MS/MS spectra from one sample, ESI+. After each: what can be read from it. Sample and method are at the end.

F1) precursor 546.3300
big peaks, above 50% of base peak: [70.0655 [C4H8N+],86.0966 [C5H12N+],263.1391 [C14H19N2O3+]]
mid-size peaks, 10-50%: [72.0811 [C4H10N+],120.0809 [C8H10N+],159.0925 [C10H11N2+]]
small peaks, below 10%: [84.0445 [C4H6NO+],183.1495 [C10H19N2O+]]
Call: Ion formula probably C28H44N5O6+. Eluted at 220 s.

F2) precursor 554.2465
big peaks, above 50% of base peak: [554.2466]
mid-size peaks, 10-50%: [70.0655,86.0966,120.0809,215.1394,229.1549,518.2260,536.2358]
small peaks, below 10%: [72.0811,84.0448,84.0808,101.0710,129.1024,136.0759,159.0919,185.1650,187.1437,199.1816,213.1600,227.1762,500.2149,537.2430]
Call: Losses from the precursor: H2O to 536.2358, 2 H2O to 518.2260. By mass alone: 136.0759 C8H10NO+, 120.0809 C8H10N+, 101.0710 C4H9N2O+, 86.0966 C5H12N+, 84.0808 C5H10N+, 84.0448 C4H6NO+, 72.0811 C4H10N+, 70.0655 C4H8N+. Commonly read as 120.0809 (phenylalanine immonium), 86.0966 (leucine or isoleucine immonium), 70.0655 (proline immonium), though other structures fit. Formula candidates: C27H37N3NaO8+ (score 0.36, explains 98%). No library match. Eluted at 220 s.

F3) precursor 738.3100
big peaks, above 50% of base peak: [70.0655 [C4H8N+],86.0965 [C5H12N+],120.0810 [C8H10N+]]
mid-size peaks, 10-50%: [72.0811 [C4H10N+],84.0447 [C4H6NO+],229.1546 [C11H21N2O3+],263.1026 [C13H15N2O4+],358.1980]
small peaks, below 10%: [84.0810 [C5H10N+],129.1025,136.0761 [C8H10NO+],159.0917 [C10H11N2+],183.1495 [C10H19N2O+],185.1655 [C10H21N2O+],187.1083 [C8H15N2O3+],188.0710 [C11H10NO2+],199.1089 [C9H15N2O3+],211.1450 [C11H19N2O2+],227.1033,233.1503,300.1917 [C14H26N3O4+]]
Call: Ion formula probably C35H44N7O11+. Likely class: Polypeptides. A better scan would help confirm this. Eluted at 221 s.

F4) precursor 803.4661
big peaks, above 50% of base peak: [70.0655 [C4H8N+],86.0965 [C5H12N+],120.0809 [C8H10N+],167.0816 [C8H11N2O2+],185.0922 [C8H13N2O3+]]
mid-size peaks, 10-50%: [72.0811 [C4H10N+],143.1181 [C7H15N2O+],157.0972 [C7H13N2O2+],171.1129 [C8H15N2O2+],185.1648 [C10H21N2O+],270.1810 [C13H24N3O3+],280.1656 [C14H22N3O3+],298.1759 [C14H24N3O4+],314.1498 [C17H20N3O3+],369.2512,397.2447,486.2920 [C22H40N5O7+]]
small peaks, below 10%: [173.1287 [C8H17N2O2+],201.1233 [C9H17N2O3+],213.1600 [C11H21N2O2+],245.1285 [C14H17N2O2+],318.1817 [C17H24N3O3+]]
Call: Ion formula probably C39H63N8O10+. Eluted at 221 s.

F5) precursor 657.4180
big peaks, above 50% of base peak: [86.0966 [C5H12N+]]
mid-size peaks, 10-50%: [70.0655 [C4H8N+],171.1131 [C8H15N2O2+],199.1806 [C11H23N2O+],300.1552 [C13H22N3O5+],413.2406 [C19H33N4O6+]]
small peaks, below 10%: [72.0811 [C4H10N+],102.0549 [C4H8NO2+],120.0809 [C8H10N+],132.1020 [C6H14NO2+],143.1182 [C7H15N2O+],197.1288 [C10H17N2O2+],215.1394 [C10H19N2O3+],227.1758 [C12H23N2O2+],243.1339 [C11H19N2O4+],284.1970 [C14H26N3O3+]]
Call: Ion formula probably C31H57N6O9+. Another ion of the same compound would help confirm this. Eluted at 222 s.

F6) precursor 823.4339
big peaks, above 50% of base peak: [70.0655 [C4H8N+],72.0811 [C4H10N+],181.0972 [C9H13N2O2+]]
mid-size peaks, 10-50%: [86.0965 [C5H12N+],120.0809 [C8H10N+],171.1128 [C8H15N2O2+],197.0915 [C9H13N2O3+],199.1076 [C9H15N2O3+],214.1188 [C9H16N3O3+],280.1654 [C14H22N3O3+],295.1391 [C12H23O8+],298.1745,394.2084,493.2772]
small peaks, below 10%: [110.0716 [C5H8N3+],129.1026,169.0974 [C8H13N2O2+],173.1284 [C8H17N2O2+],219.1496 [C13H19N2O+],313.1529 [C14H17N8O+],377.1823,412.2203 [C18H30N5O6+]]
Call: C41H59N8O10+; most likely C41H58N8O10 as [M+H]+. No structure assigned. Eluted at 222 s.

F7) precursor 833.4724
big peaks, above 50% of base peak: [70.0654 [C4H8N+],86.0966 [C5H12N+]]
mid-size peaks, 10-50%: [72.0811 [C4H10N+],84.0445 [C4H6NO+],84.0810 [C5H10N+],120.0810 [C8H10N+],129.1026,219.1502 [C13H19N2O+]]
small peaks, below 10%: [104.0532,136.0758 [C8H10NO+],171.1127 [C8H15N2O2+],186.1236 [C8H16N3O2+],187.1081 [C8H15N2O3+],229.1547 [C11H21N2O3+],244.0940]
Call: Ion formula probably C40H65N8O11+. A better scan would help confirm this. Eluted at 223 s.

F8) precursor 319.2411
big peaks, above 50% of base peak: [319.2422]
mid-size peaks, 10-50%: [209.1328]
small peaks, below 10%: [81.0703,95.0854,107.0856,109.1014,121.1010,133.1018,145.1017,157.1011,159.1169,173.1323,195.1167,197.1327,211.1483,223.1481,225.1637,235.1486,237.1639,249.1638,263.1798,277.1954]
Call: Losses from the precursor: C3H6 to 277.1954, C4H8 to 263.1798. By mass alone: 173.1323 C13H17+, 159.1169 C12H15+, 157.1011 C12H13+, 145.1017 C11H13+, 133.1018 C10H13+, 121.1010 C9H13+, 109.1014 C8H13+, 107.0856 C8H11+, 95.0854 C7H11+, 81.0703 C6H9+. Formula: undetermined. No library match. Eluted at 223 s.

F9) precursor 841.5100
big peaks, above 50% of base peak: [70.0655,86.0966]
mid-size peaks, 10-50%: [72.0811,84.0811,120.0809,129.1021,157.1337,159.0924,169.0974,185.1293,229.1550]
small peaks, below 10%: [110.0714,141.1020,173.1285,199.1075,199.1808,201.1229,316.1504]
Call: By mass alone: 169.0974 C8H13N2O2+, 159.0924 C10H11N2+, 157.1337 C8H17N2O+, 120.0809 C8H10N+, 110.0714 C5H8N3+, 86.0966 C5H12N+, 84.0811 C5H10N+, 72.0811 C4H10N+, 70.0655 C4H8N+. Commonly read as 86.0966 (leucine or isoleucine immonium), 70.0655 (proline immonium), though other structures fit. Formula: undetermined. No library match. Eluted at 223 s.

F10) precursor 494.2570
big peaks, above 50% of base peak: [70.0655 [C4H8N+],86.0966 [C5H12N+],126.0222 [C2H8NO3S+],209.1328 [C16H17+],333.2218 [C24H29O+],351.2322 [C24H31O2+]]
mid-size peaks, 10-50%: [72.0811 [C4H10N+],120.0810 [C8H10N+],145.1012 [C11H13+],208.0643 [C7H14NO4S+],223.1090,315.2121 [C24H27+],369.2421 [C24H33O3+],458.2360 [C26H36NO4S+],476.2483 [C26H38NO5S+],494.2570 [C26H40NO6S+ precursor]]
small peaks, below 10%: [84.0446 [C4H6NO+],101.0712,105.0699 [C8H9+],110.0716,183.1494,239.1432 [C17H19O+]]
Call: Ion formula probably C26H40NO6S+. Likely class: Steroids and steroid derivatives. Eluted at 223 s.

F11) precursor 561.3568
big peaks, above 50% of base peak: [126.0221 [C2H8NO3S+]]
mid-size peaks, 10-50%: [70.0655 [C4H8N+],86.0966 [C5H12N+],337.2527 [C16H37N2O3S+],355.2644,462.2678 [C26H40NO4S+],480.2786 [C26H42NO5S+],481.2804,492.4043]
small peaks, below 10%: [72.0812 [C4H10N+],120.0811 [C8H10N+],128.0179,147.1170 [C11H15+],159.1170 [C12H15+],161.1326 [C12H17+],185.1323 [C14H17+],208.0642 [C7H14NO4S+],213.1622,319.2418 [C16H35N2O2S+],320.2468,338.2553,463.2705]
Call: Ion formula probably C28H53N2O7S+. Likely class: Steroids and steroid derivatives. Eluted at 224 s.
Possible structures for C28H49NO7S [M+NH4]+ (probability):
  CCC1C(O)C2C3CCC(C(C)CCC(=O)NCCS(=O)(=O)O)C3(C)CC(O)C2C2(C)CCC(O)CC12 (0.10)
  COC1(OC)CCC2(C)C(CC(O)C3C2CCC2(C)C(C(C)CCC(=O)NCCS(=O)(=O)O)CCC32)C1 (in silico) (0.06)
  other (0.84)

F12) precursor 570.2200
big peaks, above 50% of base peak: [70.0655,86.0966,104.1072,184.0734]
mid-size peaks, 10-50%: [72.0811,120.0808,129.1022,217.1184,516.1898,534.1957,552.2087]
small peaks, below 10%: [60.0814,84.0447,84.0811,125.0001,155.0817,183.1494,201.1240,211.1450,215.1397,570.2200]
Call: Losses from the precursor: H2O to 552.2087, 3 H2O to 516.1898. By mass alone: 120.0808 C8H10N+, 104.1072 C5H14NO+, 86.0966 C5H12N+, 84.0811 C5H10N+, 84.0447 C4H6NO+, 72.0811 C4H10N+, 70.0655 C4H8N+. Commonly read as 120.0808 (phenylalanine immonium), 104.1072 (choline), 70.0655 (proline immonium), though other structures fit. Formula: undetermined. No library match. Eluted at 225 s.

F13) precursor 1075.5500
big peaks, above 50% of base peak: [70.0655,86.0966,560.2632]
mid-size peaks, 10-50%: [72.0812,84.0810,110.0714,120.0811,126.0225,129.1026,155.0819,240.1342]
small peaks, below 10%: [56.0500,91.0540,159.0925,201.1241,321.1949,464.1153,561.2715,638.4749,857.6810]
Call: By mass alone: 159.0925 C10H11N2+, 155.0819 C7H11N2O2+, 120.0811 C8H10N+, 110.0714 C5H8N3+, 91.0540 C7H7+, 86.0966 C5H12N+, 84.0810 C5H10N+, 72.0812 C4H10N+, 70.0655 C4H8N+, 56.0500 C3H6N+. Commonly read as 86.0966 (leucine or isoleucine immonium), 84.0810 (lysine or pipecolate immonium), 70.0655 (proline immonium), though other structures fit. Formula: undetermined. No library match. Eluted at 226 s.

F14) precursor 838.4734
big peaks, above 50% of base peak: [70.0655 [C4H8N+],86.0966 [C5H12N+],215.1394 [C10H19N2O3+]]
mid-size peaks, 10-50%: [72.0812 [C4H10N+],84.0447 [C4H6NO+],84.0809 [C5H10N+],110.0714 [C5H8N3+],120.0808 [C8H10N+],129.1020,136.0757 [C8H10NO+],187.1444 [C9H19N2O2+],235.1447 [C13H19N2O2+],314.2071 [C15H28N3O4+],362.2087]
small peaks, below 10%: [74.0604 [C3H8NO+],101.0710 [C4H9N2O+],102.0550 [C4H8NO2+],104.0531,155.0823 [C7H11N2O2+],249.1236 [C13H17N2O3+],263.1371,283.1451 [C17H19N2O2+]]
Call: C43H64N7O10+; most likely C43H63N7O10 as [M+H]+. No structure assigned. Likely class: Carboxylic acids and derivatives. Eluted at 227 s.

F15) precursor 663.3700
big peaks, above 50% of base peak: [70.0655 [C4H8N+],86.0967 [C5H12N+]]
mid-size peaks, 10-50%: [72.0811 [C4H10N+],84.0446 [C4H6NO+],84.0811 [C5H10N+],120.0810 [C8H10N+],129.1025,308.1588 [C13H23N3NaO4+],407.2264,550.2840 [C24H41N5NaO8+],663.3721 [C30H52N6NaO9+ precursor]]
small peaks, below 10%: [56.0502 [C3H6N+],74.0605 [C3H8NO+],87.0999,102.0551 [C4H8NO2+],110.0713 [C5H8N3+],136.0759 [C8H10NO+],159.0918 [C10H11N2+]]
Call: C30H52N6NaO9+; most likely C30H52N6O9 as [M+Na]+. No structure assigned. Another ion of the same compound would help confirm this. Eluted at 227 s.

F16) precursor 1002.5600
big peaks, above 50% of base peak: [70.0655 [C4H8N+],86.0966 [C5H12N+],120.0808 [C8H10N+]]
mid-size peaks, 10-50%: [72.0811 [C4H10N+],74.0606 [C3H8NO+],84.0447 [C4H6NO+],84.0811 [C5H10N+],110.0715 [C5H8N3+],129.1025,136.0764 [C8H10NO+],159.0921 [C10H11N2+]]
small peaks, below 10%: [101.0710 [C4H9N2O+],126.0221,201.1231 [C9H17N2O3+],219.1442,243.1347,497.2398,579.4203,697.8771]
Call: C47H76N11O13+; most likely C47H75N11O13 as [M+H]+. No structure assigned. A better scan would help confirm this. Eluted at 227 s.

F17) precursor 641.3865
big peaks, above 50% of base peak: [86.0966 [C5H12N+]]
mid-size peaks, 10-50%: [70.0655 [C4H8N+],72.0811 [C4H10N+],201.0870 [C8H13N2O4+],229.1549 [C11H21N2O3+],296.1602 [C14H22N3O4+],314.1710 [C14H24N3O5+]]
small peaks, below 10%: [60.0449 [C2H6NO+],120.0807 [C8H10N+],173.1290 [C8H17N2O2+],183.0764 [C8H11N2O3+],183.1492 [C10H19N2O+],268.1660 [C13H22N3O3+],286.1759 [C13H24N3O4+],413.2375]
Call: C30H53N6O9+; most likely C30H52N6O9 as [M+H]+. No structure assigned. Eluted at 228 s.

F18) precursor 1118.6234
big peaks, above 50% of base peak: [70.0655 [C4H8N+],199.1807 [C11H23N2O+],227.1758 [C12H23N2O2+]]
mid-size peaks, 10-50%: [72.0811 [C4H10N+],86.0966 [C5H12N+],125.0711 [C6H9N2O+],136.0759 [C8H10NO+],147.0766 [C5H11N2O3+],159.0918 [C10H11N2+],171.1494 [C9H19N2O+],199.1446 [C10H19N2O2+],213.1601 [C11H21N2O2+],235.1444 [C13H19N2O2+],248.1243 [C9H18N3O5+],256.1455 [C15H18N3O+],263.1390 [C14H19N2O3+],277.1548 [C15H21N2O3+],284.1393 [C16H18N3O2+],326.2439 [C17H32N3O3+],385.1876,531.2567]
small peaks, below 10%: [185.1649 [C10H21N2O+]]
Call: Ion formula probably C56H84N11O13+. Likely class: Polypeptides. Eluted at 229 s.

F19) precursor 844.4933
big peaks, above 50% of base peak: [86.0966 [C5H12N+],127.0867 [C6H11N2O+]]
mid-size peaks, 10-50%: [70.0655 [C4H8N+],72.0811 [C4H10N+],84.0811 [C5H10N+],120.0807 [C8H10N+],129.1026,159.0919 [C10H11N2+],187.0868 [C11H11N2O+],258.1611 [C15H20N3O+],286.1549 [C16H20N3O2+],297.1557,315.1660]
small peaks, below 10%: [84.0447 [C4H6NO+],130.0653 [C9H8N+],132.0810 [C9H10N+],136.0760 [C8H10NO+],171.1134 [C8H15N2O2+],173.1287 [C8H17N2O2+],202.0825 [C7H12N3O4+],269.1605,272.1762 [C16H22N3O+]]
Call: Ion formula probably C41H66N9O10+. Likely class: Polypeptides. A better scan would help confirm this. Eluted at 229 s.

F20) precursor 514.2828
big peaks, above 50% of base peak: [126.0220 [C2H8NO3S+],335.2371 [C24H31O+]]
mid-size peaks, 10-50%: [86.0967 [C5H12N+],157.1014 [C12H13+],199.1482 [C15H19+],209.1326 [C16H17+],227.1434 [C16H19O+],235.1484 [C18H19+],253.1588 [C18H21O+],307.2413 [C23H31+],317.2264 [C24H29+],336.2406,353.2477 [C24H33O2+],460.2518 [C26H38NO4S+],478.2628 [C26H40NO5S+],496.2729 [C26H42NO6S+]]
small peaks, below 10%: [95.0856 [C7H11+],183.1169 [C14H15+],185.1326 [C14H17+],208.0639 [C7H14NO4S+],211.1480 [C16H19+],225.1638 [C17H21+]]
Call: Tentatively 7-oxo-taurodeoxycholate, CC(CCC(=O)NCCS(=O)(=O)O)C1CCC2C3C(=O)CC4CC(O)CCC4(C)C3CC(O)C12C (C26H43NO7S, [M+H]+). Likely class: Steroids and steroid derivatives. Eluted at 230 s.
Possible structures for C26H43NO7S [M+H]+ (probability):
  7-oxo-taurodeoxycholate, CC(CCC(=O)NCCS(=O)(=O)O)C1CCC2C3C(=O)CC4CC(O)CCC4(C)C3CC(O)C12C (0.55)
  other (0.45)

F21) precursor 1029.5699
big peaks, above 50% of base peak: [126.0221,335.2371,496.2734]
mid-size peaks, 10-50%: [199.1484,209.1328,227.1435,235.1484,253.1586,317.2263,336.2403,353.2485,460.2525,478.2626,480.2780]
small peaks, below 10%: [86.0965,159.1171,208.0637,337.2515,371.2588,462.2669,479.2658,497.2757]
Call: Ion formula probably C52H87N2O14S2+. What was isolated is the M+2 isotope of that ion. Eluted at 230 s.

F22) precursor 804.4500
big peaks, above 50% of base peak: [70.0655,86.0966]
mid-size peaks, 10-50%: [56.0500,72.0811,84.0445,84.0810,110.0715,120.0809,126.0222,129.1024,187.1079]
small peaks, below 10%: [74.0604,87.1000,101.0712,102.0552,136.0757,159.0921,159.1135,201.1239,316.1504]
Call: By mass alone: 159.1135 C7H15N2O2+, 159.0921 C10H11N2+, 136.0757 C8H10NO+, 120.0809 C8H10N+, 110.0715 C5H8N3+, 102.0552 C4H8NO2+, 101.0712 C4H9N2O+, 86.0966 C5H12N+, 84.0810 C5H10N+, 84.0445 C4H6NO+, 74.0604 C3H8NO+, 72.0811 C4H10N+, 70.0655 C4H8N+, 56.0500 C3H6N+. Commonly read as 120.0809 (phenylalanine immonium), 110.0715 (histidine immonium), 86.0966 (leucine or isoleucine immonium), though other structures fit. Formula: undetermined. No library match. Eluted at 230 s.

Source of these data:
Source: Mus musculus
Instrument: Q Exactive
Sample: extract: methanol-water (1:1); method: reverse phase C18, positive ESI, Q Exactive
Study: ABX 3D Mouse Plates 1-16
Keywords: 3DMouse
